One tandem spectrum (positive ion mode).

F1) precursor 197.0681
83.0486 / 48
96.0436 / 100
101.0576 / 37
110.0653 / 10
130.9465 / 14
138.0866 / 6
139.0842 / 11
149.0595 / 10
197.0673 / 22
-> Candidate ion formulas, none certain: C7H9N4O3+, score 0.24. tR 0.5 min.

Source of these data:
Organism or sample type: Homo sapiens
Instrument: maXis
Study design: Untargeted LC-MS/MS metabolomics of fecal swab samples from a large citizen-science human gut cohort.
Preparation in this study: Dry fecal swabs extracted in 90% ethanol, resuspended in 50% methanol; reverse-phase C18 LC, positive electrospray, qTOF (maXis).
Material: feces
Clinical group: healthy
Extract: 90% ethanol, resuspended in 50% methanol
Project: AmericanGut3K dataset
Repository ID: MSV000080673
